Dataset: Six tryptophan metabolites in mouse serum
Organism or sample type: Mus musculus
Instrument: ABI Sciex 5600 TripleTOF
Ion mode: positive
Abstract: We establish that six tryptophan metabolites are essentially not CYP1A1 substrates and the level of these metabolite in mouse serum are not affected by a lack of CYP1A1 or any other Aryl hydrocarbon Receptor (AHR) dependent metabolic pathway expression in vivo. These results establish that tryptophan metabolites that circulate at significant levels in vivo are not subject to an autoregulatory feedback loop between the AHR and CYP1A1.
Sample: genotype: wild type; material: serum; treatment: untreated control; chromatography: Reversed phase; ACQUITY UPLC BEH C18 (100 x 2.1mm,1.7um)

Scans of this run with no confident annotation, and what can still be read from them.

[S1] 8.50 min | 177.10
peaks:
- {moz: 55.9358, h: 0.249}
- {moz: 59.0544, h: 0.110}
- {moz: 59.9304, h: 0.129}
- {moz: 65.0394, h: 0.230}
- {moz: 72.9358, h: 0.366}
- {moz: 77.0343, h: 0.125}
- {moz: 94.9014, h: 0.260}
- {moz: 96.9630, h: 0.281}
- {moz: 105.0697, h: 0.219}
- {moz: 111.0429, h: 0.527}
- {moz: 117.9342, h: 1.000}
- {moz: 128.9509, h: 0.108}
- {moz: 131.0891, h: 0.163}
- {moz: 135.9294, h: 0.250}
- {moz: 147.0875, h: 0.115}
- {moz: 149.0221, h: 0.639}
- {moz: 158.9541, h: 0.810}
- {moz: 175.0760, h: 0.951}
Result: Likely inorganic or metal-containing ion. This scan alone may not settle the call. Estimated probability 0.78.

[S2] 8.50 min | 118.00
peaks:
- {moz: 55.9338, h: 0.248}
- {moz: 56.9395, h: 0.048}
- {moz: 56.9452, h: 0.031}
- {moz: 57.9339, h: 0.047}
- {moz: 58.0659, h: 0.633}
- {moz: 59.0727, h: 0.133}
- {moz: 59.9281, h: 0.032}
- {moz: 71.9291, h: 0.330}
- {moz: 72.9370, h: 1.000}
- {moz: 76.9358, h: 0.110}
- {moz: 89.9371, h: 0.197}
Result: Likely inorganic or metal-containing ion. Estimated probability 0.80.

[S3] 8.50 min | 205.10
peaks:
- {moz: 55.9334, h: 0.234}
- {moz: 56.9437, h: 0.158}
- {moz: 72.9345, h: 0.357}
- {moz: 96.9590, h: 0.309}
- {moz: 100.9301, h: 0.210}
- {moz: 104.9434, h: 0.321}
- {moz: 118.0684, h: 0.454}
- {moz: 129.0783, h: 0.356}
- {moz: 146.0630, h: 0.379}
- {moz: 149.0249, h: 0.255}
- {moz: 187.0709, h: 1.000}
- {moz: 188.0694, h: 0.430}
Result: Likely inorganic or metal-containing ion. This scan alone may not settle the call. Estimated probability 0.78.

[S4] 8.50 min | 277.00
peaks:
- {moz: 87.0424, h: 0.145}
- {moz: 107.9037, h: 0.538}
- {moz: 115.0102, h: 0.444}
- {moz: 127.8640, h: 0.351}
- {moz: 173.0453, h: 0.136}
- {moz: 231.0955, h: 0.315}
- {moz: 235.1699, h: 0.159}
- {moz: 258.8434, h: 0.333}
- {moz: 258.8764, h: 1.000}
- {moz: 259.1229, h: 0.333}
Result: Likely inorganic or metal-containing ion. This scan alone may not settle the call. Estimated probability 0.78.

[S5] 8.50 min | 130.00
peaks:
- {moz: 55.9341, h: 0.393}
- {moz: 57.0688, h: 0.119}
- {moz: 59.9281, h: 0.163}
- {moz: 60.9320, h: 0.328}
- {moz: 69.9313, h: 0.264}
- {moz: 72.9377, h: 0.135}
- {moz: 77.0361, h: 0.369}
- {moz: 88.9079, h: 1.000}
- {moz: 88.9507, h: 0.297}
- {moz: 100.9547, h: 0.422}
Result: Likely inorganic or metal-containing ion. Estimated probability 0.80.

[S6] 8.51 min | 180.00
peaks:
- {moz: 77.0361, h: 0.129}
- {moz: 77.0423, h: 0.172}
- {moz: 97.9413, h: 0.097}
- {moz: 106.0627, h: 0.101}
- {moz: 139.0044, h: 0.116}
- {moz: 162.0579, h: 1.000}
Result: Likely inorganic or metal-containing ion. This scan alone may not settle the call. Estimated probability 0.78.

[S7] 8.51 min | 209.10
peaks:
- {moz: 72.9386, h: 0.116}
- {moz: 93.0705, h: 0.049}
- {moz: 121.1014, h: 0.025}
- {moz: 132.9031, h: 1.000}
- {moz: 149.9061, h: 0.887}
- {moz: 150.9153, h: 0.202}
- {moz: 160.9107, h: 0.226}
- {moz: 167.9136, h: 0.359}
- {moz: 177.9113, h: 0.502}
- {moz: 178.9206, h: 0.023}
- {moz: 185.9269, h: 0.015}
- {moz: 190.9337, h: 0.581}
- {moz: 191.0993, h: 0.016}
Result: Likely inorganic or metal-containing ion. Estimated probability 0.80.

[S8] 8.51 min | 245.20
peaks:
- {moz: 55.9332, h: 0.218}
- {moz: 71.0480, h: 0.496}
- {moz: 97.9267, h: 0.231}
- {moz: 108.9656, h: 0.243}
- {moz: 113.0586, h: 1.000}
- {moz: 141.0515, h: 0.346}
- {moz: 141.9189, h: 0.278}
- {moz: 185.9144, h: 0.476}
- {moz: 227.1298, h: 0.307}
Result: Likely inorganic or metal-containing ion. This scan alone may not settle the call. Estimated probability 0.78.

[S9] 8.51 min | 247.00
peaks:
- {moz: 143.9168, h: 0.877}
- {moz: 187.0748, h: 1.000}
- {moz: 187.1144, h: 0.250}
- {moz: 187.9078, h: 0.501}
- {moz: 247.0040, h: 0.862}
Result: Likely inorganic or metal-containing ion. This scan alone may not settle the call. Estimated probability 0.78.

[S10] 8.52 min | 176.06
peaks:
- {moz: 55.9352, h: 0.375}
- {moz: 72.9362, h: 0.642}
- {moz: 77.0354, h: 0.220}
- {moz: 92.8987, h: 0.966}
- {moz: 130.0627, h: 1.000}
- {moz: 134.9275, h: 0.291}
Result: Likely inorganic or metal-containing ion. This scan alone may not settle the call. Estimated probability 0.78.

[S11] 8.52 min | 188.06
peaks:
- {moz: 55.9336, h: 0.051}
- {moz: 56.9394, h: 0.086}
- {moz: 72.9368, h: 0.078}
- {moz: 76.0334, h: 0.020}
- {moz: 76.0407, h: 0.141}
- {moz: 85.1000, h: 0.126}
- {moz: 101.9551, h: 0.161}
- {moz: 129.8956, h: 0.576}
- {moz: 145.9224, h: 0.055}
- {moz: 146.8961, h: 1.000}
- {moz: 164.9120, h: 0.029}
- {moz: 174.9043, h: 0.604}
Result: Likely inorganic or metal-containing ion. Estimated probability 0.80.

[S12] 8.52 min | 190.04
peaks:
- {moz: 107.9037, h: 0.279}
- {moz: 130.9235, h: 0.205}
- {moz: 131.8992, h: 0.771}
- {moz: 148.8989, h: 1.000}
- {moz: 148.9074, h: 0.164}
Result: Likely inorganic or metal-containing ion. This scan alone may not settle the call. Estimated probability 0.78.

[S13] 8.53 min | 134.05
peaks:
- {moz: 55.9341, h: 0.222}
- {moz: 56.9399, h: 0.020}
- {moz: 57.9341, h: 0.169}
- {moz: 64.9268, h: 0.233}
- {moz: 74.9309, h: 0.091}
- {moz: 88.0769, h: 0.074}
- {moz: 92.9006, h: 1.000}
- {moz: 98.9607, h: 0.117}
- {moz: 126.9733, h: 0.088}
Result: Likely inorganic or metal-containing ion. Estimated probability 0.80.

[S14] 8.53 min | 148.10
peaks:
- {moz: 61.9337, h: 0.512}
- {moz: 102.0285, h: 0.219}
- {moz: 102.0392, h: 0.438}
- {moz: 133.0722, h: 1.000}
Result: Likely inorganic or metal-containing ion. This scan alone may not settle the call. Estimated probability 0.78.

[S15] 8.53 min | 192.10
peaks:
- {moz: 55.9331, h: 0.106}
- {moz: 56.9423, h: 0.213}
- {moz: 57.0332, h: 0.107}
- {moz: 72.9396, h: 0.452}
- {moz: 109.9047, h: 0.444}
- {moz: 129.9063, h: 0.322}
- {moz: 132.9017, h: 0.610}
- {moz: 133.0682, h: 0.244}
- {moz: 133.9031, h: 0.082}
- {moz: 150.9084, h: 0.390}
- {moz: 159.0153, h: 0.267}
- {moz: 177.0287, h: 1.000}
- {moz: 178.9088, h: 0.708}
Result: Likely inorganic or metal-containing ion. This scan alone may not settle the call. Estimated probability 0.78.
